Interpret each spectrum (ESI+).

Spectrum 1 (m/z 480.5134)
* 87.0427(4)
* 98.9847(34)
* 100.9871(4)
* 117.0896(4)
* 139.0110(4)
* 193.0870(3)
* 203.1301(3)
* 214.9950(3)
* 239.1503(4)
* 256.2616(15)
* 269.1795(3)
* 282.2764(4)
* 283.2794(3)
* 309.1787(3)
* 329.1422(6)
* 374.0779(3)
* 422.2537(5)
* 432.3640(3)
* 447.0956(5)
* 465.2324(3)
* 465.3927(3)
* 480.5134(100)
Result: Best ion formula, uncertain: C32H66NO+. This scan alone may not settle the call. Observed at 9.4 min.

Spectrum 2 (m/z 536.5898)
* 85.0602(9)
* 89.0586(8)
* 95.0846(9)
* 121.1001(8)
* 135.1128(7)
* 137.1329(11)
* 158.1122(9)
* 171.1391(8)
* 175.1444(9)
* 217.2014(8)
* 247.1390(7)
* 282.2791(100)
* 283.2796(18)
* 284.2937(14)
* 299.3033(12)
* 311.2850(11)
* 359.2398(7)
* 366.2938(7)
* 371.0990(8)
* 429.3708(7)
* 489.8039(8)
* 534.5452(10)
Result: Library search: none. No formula scored well. Small ions: 137.1329 C10H17+, 121.1001 C9H13+, 95.0846 C7H11+, 89.0586 C4H9O2+. Observed at 9.5 min.

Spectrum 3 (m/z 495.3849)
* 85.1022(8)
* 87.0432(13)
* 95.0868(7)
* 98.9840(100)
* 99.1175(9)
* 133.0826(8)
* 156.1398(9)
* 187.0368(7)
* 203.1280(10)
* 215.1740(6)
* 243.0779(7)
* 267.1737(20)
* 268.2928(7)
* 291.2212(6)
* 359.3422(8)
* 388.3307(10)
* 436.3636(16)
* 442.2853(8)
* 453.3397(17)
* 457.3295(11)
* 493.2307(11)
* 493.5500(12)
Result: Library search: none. No formula scored well. Small ions: 99.1175 C7H15+, 87.0432 C4H7O2+. Observed at 9.6 min.

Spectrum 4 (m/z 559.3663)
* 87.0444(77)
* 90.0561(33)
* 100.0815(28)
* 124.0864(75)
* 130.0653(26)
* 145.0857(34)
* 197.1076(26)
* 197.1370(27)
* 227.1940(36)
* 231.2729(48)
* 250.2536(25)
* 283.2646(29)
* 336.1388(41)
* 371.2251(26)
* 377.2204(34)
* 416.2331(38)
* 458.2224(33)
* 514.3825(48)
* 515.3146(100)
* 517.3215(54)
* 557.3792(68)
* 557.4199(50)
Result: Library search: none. No formula scored well. Small ions: 130.0653 C9H8N+, 124.0864 C6H10N3+, 87.0444 C4H7O2+. Observed at 9.7 min.

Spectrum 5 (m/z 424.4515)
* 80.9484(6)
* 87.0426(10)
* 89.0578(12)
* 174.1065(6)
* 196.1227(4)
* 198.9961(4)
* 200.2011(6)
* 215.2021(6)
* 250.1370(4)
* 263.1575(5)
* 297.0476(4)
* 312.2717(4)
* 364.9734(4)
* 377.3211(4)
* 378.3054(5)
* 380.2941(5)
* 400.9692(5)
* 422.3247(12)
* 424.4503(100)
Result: Best ion formula, uncertain: C28H58NO+. This scan alone may not settle the call. Observed at 10.0 min.

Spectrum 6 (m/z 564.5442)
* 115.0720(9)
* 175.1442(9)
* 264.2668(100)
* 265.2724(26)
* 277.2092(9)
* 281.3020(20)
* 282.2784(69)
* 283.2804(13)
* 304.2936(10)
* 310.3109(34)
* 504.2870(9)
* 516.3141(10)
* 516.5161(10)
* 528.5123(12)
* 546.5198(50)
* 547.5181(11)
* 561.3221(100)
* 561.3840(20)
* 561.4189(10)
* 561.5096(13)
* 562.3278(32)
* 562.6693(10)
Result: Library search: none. Formula candidates: C35H70N3O2+ 0.17. Mass differences fit NH3 to 547.5181. Observed at 10.0 min.

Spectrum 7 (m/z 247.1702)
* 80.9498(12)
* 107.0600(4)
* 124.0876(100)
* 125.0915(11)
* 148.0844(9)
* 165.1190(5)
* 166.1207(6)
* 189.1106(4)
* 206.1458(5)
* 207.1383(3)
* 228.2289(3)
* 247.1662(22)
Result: Best ion formula, uncertain: C16H23O2+. This scan alone may not settle the call. Observed at 10.0 min.

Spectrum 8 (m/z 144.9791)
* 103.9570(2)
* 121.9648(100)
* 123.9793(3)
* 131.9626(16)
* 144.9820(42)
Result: Reads as inorganic or metal-containing ion. This scan alone may not settle the call. Observed at 10.1 min.

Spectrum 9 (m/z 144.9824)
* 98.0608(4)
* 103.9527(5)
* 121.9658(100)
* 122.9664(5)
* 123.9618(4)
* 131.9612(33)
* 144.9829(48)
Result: Reads as inorganic or metal-containing ion. Observed at 10.1 min.

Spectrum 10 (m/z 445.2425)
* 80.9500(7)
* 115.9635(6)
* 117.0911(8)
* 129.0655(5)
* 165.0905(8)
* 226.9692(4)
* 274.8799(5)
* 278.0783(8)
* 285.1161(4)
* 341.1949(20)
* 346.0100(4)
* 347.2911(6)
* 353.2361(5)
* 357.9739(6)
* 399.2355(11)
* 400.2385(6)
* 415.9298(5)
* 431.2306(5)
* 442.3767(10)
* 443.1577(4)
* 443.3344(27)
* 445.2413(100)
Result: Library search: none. No formula scored well. Mass differences fit CH2O2 to 399.2355. Small ions: 129.0655 C5H9N2O2+, 117.0911 C6H13O2+. Observed at 10.2 min.

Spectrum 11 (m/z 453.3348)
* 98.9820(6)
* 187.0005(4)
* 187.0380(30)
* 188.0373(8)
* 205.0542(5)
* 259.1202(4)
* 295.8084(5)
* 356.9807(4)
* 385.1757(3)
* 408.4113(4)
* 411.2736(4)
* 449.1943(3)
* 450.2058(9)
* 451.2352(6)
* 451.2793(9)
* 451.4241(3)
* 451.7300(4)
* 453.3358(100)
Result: Best ion formula, uncertain: C30H45O3+. This scan alone may not settle the call. Observed at 10.3 min.

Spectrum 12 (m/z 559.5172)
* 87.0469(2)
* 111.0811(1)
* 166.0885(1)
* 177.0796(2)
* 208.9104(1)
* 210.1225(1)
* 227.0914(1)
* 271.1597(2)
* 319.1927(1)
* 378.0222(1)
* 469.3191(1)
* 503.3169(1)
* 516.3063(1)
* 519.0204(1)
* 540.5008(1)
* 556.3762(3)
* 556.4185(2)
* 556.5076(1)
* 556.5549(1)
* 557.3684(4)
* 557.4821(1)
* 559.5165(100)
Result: Best ion formula, uncertain: C34H68N2NaO2+. This ion alone may not settle the call. Observed at 10.4 min.

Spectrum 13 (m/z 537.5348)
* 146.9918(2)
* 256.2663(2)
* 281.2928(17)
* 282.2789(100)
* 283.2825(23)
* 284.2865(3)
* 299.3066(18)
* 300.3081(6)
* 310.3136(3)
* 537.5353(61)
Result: [M+H]+ of C34H68N2O2; a weak lead is N-[2-(hexadecanoylamino)ethyl]hexadecanamide, CCCCCCCCCCCCCCCC(=O)NCCNC(=O)CCCCCCCCCCCCCCC or something close to it. Class: Fatty Acyls. This scan alone may not settle the call. Observed at 10.4 min.
Peaks: m/z 282.2789 C18H36NO+; m/z 299.3066 C18H39N2O+; m/z 537.5353 precursor
Chance of each structure for C34H68N2O2 [M+H]+: N-[2-(hexadecanoylamino)ethyl]hexadecanamide, CCCCCCCCCCCCCCCC(=O)NCCNC(=O)CCCCCCCCCCCCCCC: 63%; none of these: 37%

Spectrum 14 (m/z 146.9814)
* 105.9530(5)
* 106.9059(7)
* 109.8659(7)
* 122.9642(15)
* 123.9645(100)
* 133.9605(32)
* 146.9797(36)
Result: Reads as inorganic or metal-containing ion. Observed at 10.4 min.

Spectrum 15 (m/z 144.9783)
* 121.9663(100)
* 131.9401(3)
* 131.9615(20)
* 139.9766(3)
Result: Reads as inorganic or metal-containing ion. This scan alone may not settle the call. Observed at 10.5 min.

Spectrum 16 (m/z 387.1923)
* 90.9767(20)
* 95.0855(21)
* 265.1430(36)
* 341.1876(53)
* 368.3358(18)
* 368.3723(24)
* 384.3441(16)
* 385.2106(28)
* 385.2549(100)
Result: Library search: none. No formula scored well. Mass differences fit CH2O2 to 341.1876. Small ions: 95.0855 C7H11+. Observed at 10.5 min.

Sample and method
Organism: Homo sapiens
Instrument: maXis impact HD
Extract: 90% ethanol-water
Material: stool (fecal swab)
Method: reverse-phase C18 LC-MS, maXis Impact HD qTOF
Title: American Gut Phase 1 - Metabolomics
